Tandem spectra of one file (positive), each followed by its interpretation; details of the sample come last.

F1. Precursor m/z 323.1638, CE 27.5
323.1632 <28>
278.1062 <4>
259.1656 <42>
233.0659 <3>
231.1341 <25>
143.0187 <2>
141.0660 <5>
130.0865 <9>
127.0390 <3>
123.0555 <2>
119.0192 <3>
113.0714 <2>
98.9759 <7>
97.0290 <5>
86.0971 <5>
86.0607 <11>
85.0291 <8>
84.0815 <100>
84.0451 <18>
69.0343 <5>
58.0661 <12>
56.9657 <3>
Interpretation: Tentative composition C13H27N2O5S+. Confidence 0.81.

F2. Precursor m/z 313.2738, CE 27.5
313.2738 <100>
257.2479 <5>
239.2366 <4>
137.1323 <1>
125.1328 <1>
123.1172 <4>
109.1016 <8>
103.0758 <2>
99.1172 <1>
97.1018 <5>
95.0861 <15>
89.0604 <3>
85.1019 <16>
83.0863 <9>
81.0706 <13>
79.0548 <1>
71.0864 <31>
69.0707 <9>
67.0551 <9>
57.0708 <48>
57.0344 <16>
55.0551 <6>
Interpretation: Likely the lipid MG 16:0 (C19H38O4, [M+H-H2O]+). Confidence 0.84.

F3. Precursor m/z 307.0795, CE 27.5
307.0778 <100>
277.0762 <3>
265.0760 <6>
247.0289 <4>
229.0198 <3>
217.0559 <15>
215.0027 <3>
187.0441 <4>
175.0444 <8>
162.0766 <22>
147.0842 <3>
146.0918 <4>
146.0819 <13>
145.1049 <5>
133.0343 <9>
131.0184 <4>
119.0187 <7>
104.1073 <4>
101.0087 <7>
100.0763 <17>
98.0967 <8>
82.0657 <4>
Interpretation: Fragments with one fitting formula: 162.0766 C6H12NO4+, 146.0819 C6H12NO3+, 100.0763 C5H10NO+.

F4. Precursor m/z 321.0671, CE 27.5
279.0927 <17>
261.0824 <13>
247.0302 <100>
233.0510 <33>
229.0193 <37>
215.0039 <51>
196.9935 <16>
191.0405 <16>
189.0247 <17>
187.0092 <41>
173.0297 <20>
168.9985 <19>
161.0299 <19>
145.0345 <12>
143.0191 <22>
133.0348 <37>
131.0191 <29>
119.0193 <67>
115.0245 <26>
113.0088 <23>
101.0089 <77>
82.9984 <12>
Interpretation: Mass differences fit C5H8O4 to 189.0247, C6H8O6 to 145.0345.

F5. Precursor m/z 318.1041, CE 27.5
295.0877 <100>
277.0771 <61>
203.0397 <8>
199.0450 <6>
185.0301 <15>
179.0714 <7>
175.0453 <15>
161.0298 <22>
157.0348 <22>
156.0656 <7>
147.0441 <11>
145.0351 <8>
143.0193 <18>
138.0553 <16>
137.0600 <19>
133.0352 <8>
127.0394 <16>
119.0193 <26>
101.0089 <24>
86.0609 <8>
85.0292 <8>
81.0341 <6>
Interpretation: Fragments with one fitting formula: 156.0656 C7H10NO3+, 85.0292 C4H5O2+, 81.0341 C5H5O+.

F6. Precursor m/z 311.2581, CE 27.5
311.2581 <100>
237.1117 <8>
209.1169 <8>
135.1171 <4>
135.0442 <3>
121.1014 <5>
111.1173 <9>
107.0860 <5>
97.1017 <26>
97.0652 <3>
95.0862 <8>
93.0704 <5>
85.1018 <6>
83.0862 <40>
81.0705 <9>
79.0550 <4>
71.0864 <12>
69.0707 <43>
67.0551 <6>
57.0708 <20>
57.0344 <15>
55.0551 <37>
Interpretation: A weak lead: MG 16:1, C19H36O4, [M+H-H2O]+. Confidence 0.52.

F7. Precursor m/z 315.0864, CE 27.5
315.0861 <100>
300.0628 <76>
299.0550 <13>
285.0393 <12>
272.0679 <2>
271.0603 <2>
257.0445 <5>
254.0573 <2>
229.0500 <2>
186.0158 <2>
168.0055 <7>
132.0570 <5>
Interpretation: Likely Jaranol, COc1cc(O)c2c(=O)c(OC)c(-c3ccc(O)cc3)oc2c1 or a close isomer (C17H14O6, [M+H]+). Confidence 0.81.
Chance of each structure for C17H14O6 [M+H]+: Jaranol, COc1cc(O)c2c(=O)c(OC)c(-c3ccc(O)cc3)oc2c1 0.18; 7,4'-Dihydroxy-3,6-dimethoxyflavone, COc1cc2c(=O)c(OC)c(-c3ccc(O)cc3)oc2cc1O 0.04; Ermanin, COc1ccc(-c2oc3cc(O)cc(O)c3c(=O)c2OC)cc1 0.04; COc1cc2oc(-c3ccc(O)cc3)c(OC)c(=O)c2cc1O (in silico) 0.04; other 0.70

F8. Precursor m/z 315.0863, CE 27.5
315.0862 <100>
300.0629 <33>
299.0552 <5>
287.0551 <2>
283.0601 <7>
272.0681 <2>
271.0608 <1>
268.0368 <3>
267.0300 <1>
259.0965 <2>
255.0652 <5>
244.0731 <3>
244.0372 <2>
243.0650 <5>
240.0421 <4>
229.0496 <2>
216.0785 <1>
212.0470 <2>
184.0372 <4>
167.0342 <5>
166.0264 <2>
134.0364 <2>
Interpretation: Tentatively 3'-Hydroxy-8-O-methylretusin, COc1ccc(-c2coc3c(OC)c(O)ccc3c2=O)cc1O or a related isomer (C17H14O6, [M+H]+). Confidence 0.51.

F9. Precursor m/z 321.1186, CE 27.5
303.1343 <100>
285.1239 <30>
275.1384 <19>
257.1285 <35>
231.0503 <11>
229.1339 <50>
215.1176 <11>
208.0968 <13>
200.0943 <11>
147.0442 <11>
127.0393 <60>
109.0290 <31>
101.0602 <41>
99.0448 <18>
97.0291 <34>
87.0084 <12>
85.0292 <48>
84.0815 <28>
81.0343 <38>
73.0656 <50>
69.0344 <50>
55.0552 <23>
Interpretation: Fragments with one fitting formula: 127.0393 C6H7O3+, 101.0602 C5H9O2+, 85.0292 C4H5O2+.

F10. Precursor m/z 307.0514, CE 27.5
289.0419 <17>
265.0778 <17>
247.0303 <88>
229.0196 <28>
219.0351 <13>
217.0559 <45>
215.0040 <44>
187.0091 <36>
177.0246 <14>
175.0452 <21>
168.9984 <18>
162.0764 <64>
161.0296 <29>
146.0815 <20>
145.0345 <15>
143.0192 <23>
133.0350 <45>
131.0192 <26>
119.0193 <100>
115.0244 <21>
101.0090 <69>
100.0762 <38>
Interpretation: Mass differences fit H2O to 289.0419, C2H4O2 to 247.0303, C6H8O6 to 131.0192. Fragments with one fitting formula: 100.0762 C5H10NO+.

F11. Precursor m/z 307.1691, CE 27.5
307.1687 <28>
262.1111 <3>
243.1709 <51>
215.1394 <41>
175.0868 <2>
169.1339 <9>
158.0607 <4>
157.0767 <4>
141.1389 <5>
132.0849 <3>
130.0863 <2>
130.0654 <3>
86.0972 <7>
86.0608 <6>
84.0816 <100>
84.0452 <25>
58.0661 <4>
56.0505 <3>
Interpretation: Formula candidates: C13H27N2O4S+, score 0.11. Fragments with one fitting formula: 169.1339 C9H17N2O+, 86.0972 C5H12N+, 86.0608 C4H8NO+.

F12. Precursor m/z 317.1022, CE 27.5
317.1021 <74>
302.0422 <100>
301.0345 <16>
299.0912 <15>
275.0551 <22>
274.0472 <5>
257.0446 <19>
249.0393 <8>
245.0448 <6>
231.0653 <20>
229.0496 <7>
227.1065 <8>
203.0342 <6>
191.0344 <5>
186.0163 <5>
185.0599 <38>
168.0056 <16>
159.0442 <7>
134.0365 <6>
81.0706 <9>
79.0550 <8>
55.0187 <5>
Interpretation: C17H17O6+; most likely C17H16O6 as [M+H]+. No structure assigned. Confidence 0.78.

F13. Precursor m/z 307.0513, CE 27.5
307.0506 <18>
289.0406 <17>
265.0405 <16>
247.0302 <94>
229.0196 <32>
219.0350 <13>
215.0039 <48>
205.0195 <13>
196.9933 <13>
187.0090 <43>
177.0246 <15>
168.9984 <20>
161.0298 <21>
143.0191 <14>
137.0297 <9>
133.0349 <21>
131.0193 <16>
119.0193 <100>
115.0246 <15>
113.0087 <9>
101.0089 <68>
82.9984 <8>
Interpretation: Mass differences fit H2O to 289.0406, C2H2O to 265.0405, C2H4O2 to 247.0302, C6H8O6 to 131.0193.

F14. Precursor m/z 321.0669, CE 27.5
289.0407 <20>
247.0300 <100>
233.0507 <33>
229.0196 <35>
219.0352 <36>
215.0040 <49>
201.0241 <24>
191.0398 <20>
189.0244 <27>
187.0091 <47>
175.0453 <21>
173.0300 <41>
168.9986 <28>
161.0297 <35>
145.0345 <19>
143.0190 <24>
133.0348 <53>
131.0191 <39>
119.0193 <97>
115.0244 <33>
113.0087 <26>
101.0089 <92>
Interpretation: Mass differences fit CH4O to 289.0407, C5H8O4 to 189.0244, C6H8O6 to 145.0345.

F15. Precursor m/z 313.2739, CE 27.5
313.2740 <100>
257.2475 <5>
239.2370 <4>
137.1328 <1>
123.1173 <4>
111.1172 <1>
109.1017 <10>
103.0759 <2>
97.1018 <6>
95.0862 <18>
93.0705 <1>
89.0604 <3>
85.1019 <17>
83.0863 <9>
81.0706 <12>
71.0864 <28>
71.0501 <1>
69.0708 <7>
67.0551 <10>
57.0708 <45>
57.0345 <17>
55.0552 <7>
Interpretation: Likely the lipid MG 16:0 (C19H38O4, [M+H-H2O]+). Confidence 0.84.

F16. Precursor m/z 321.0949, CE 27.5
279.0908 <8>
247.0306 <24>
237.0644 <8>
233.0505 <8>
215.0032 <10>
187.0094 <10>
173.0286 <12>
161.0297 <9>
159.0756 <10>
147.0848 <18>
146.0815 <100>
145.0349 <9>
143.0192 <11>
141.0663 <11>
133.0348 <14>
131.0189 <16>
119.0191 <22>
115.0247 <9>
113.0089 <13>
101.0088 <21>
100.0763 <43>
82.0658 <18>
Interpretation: Fragments with one fitting formula: 146.0815 C6H12NO3+, 100.0763 C5H10NO+, 82.0658 C5H8N+.

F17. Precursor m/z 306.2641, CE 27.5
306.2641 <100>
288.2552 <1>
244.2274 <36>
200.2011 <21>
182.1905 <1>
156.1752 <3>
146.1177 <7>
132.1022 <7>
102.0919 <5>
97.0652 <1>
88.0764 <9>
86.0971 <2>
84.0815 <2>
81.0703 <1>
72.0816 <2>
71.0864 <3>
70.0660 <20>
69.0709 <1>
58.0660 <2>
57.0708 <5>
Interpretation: Tentatively 2-[2-[2-(2-hydroxyethoxy)ethyl-octylamino]ethoxy]ethanol, CCCCCCCCN(CCOCCO)CCOCCO (C16H35NO4, [M+H]+). Confidence 0.59.
Chance of each structure for C16H35NO4 [M+H]+: 2-[2-[2-(2-hydroxyethoxy)ethyl-octylamino]ethoxy]ethanol, CCCCCCCCN(CCOCCO)CCOCCO 0.59; other 0.41

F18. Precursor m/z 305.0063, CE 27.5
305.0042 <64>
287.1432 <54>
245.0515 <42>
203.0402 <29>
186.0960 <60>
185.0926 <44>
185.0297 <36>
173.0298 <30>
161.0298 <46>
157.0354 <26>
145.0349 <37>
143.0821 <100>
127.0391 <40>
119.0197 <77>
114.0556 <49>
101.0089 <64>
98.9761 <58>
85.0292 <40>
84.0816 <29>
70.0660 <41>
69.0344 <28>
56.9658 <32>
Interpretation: Fragments with one fitting formula: 127.0391 C6H7O3+, 114.0556 C5H8NO2+, 84.0816 C5H10N+.

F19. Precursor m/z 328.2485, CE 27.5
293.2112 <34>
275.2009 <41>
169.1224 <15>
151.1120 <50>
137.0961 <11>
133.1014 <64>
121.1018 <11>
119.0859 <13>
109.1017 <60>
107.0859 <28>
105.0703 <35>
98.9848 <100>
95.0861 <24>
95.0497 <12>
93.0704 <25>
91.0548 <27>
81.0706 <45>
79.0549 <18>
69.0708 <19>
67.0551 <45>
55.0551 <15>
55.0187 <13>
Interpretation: C18H34NO4+; most likely C18H30O4 as [M+NH4]+. No structure assigned. Confidence 0.97.

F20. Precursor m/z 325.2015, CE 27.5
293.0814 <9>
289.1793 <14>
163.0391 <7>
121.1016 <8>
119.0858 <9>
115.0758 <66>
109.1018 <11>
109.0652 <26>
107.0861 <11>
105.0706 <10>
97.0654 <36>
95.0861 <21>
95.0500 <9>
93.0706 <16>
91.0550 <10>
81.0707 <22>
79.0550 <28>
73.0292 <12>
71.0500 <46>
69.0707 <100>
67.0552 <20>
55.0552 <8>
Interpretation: Tentative composition C18H29O5+. Confidence 0.83.

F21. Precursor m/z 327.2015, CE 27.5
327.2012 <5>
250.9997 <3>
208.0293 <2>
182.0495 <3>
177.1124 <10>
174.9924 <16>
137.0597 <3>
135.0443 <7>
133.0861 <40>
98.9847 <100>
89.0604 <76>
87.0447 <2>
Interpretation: Ion formula C14H31O8+; adduct and structure open. Confidence 1.00.

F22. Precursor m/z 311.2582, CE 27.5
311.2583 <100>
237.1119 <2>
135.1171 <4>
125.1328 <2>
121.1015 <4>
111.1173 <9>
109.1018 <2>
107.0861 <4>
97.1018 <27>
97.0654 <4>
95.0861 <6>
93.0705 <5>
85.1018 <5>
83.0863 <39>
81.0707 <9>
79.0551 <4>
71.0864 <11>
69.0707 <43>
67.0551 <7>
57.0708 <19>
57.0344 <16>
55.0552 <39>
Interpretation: A weak lead: MG 16:1, C19H36O4, [M+H-H2O]+. Confidence 0.52.
